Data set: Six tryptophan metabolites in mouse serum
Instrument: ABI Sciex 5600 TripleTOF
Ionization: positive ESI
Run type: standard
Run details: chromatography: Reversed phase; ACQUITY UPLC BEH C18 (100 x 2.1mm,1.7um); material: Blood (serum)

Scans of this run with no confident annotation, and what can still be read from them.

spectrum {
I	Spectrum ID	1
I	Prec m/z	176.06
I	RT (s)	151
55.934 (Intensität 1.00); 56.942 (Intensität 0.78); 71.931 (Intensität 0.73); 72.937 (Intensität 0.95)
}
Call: Reads as inorganic or metal-containing ion. This scan alone may not settle the call.

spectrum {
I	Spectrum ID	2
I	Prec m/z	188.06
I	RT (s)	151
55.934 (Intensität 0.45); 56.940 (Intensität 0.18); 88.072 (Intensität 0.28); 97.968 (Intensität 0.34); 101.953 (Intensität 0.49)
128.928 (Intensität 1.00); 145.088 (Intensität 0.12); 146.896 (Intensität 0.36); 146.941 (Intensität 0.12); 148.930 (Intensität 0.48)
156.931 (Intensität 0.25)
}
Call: Reads as inorganic or metal-containing ion. This scan alone may not settle the call.

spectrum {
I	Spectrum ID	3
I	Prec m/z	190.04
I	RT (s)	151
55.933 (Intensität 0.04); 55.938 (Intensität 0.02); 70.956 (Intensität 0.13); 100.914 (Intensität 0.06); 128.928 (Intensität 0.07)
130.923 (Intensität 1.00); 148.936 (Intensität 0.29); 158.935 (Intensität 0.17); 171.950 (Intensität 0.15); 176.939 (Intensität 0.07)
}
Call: Reads as inorganic or metal-containing ion.

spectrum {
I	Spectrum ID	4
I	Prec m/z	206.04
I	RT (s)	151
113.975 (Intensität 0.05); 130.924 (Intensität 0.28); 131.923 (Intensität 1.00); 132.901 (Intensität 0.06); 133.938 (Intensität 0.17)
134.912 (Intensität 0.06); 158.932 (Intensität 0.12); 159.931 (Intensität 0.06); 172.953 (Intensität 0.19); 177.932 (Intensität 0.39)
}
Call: Reads as inorganic or metal-containing ion. The spectrum may be mixed.

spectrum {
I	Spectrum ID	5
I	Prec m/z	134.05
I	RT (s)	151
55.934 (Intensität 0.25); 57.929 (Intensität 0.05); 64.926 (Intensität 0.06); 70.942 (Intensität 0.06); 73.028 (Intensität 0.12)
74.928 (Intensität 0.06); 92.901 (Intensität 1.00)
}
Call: Reads as inorganic or metal-containing ion. This scan alone may not settle the call.

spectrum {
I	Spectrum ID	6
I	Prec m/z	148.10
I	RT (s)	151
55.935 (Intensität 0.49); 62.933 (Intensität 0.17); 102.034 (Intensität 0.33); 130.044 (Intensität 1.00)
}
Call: Reads as inorganic or metal-containing ion. This scan alone may not settle the call.

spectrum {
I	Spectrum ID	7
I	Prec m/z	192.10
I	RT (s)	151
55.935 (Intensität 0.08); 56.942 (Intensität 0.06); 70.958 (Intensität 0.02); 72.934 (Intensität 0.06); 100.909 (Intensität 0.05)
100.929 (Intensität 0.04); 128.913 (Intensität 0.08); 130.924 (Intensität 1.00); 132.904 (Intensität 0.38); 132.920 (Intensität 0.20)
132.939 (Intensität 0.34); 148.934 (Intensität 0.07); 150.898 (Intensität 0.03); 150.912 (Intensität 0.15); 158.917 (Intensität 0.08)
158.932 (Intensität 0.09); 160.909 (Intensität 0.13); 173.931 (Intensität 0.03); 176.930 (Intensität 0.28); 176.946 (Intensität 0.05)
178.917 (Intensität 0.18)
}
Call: Reads as inorganic or metal-containing ion.

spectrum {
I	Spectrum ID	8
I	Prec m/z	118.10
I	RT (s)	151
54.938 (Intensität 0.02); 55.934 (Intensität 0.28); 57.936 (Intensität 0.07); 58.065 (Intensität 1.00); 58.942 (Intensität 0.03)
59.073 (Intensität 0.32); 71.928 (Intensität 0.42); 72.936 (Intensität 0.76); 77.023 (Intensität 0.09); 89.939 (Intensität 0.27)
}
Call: Unassigned.

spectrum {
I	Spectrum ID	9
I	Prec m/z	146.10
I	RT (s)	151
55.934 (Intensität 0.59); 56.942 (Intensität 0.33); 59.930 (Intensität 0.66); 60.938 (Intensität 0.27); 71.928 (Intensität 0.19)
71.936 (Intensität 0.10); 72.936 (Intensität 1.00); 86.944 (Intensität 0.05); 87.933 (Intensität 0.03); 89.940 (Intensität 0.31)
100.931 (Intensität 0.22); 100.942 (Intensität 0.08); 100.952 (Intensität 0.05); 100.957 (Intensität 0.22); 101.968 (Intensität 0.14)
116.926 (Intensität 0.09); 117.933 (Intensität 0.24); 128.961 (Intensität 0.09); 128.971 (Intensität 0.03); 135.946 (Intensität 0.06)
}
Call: Reads as inorganic or metal-containing ion.

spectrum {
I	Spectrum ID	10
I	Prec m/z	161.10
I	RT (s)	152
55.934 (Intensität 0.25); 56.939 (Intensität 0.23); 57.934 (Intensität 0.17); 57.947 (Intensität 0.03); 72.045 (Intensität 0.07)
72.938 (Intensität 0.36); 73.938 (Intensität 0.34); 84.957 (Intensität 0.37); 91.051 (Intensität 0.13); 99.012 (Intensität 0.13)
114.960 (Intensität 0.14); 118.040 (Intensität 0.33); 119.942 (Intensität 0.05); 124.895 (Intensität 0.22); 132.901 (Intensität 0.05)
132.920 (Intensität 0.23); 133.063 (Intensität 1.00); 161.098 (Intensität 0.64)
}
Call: Reads as inorganic or metal-containing ion. This scan alone may not settle the call.

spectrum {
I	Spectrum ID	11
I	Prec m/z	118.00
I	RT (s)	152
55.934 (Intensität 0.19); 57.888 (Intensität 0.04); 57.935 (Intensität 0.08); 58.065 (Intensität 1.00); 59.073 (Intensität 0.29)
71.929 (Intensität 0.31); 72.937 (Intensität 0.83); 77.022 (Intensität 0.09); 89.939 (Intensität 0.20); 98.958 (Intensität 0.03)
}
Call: Reads as inorganic or metal-containing ion.

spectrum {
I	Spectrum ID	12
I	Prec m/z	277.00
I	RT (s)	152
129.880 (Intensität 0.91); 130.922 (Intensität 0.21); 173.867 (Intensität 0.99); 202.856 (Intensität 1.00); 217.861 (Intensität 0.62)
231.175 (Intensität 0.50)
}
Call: Reads as inorganic or metal-containing ion. This scan alone may not settle the call.

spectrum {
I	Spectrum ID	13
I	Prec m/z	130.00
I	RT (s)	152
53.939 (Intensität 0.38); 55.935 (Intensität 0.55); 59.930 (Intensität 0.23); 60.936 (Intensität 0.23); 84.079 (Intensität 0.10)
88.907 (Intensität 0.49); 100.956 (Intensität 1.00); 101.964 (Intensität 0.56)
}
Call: Reads as inorganic or metal-containing ion.

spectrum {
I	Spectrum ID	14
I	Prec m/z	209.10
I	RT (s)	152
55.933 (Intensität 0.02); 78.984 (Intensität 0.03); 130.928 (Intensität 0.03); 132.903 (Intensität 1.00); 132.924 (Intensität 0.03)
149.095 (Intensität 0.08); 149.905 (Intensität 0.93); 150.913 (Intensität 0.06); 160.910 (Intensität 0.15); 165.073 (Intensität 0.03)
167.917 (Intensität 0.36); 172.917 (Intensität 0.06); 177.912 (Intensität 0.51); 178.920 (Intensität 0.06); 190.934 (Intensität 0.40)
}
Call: Reads as inorganic or metal-containing ion.

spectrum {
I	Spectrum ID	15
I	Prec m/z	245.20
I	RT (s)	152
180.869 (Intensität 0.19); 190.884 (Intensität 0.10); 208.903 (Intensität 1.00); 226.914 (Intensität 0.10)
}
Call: Reads as inorganic or metal-containing ion. This scan alone may not settle the call.

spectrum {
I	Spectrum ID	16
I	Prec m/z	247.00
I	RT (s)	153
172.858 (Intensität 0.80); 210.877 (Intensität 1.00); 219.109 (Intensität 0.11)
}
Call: Reads as inorganic or metal-containing ion. This scan alone may not settle the call.

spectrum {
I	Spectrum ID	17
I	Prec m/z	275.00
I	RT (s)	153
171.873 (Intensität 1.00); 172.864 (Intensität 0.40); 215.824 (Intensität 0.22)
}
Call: Reads as inorganic or metal-containing ion. This scan alone may not settle the call.

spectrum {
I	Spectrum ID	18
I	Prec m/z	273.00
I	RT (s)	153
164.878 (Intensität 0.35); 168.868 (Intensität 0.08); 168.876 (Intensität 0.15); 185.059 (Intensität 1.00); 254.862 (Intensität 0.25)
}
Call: Reads as inorganic or metal-containing ion. This scan alone may not settle the call.

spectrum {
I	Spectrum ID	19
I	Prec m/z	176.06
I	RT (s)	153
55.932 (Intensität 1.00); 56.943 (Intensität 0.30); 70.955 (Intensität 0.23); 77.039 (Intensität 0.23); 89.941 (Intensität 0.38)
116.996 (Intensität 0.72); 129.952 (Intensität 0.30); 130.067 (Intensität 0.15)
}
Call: Reads as inorganic or metal-containing ion. This scan alone may not settle the call.
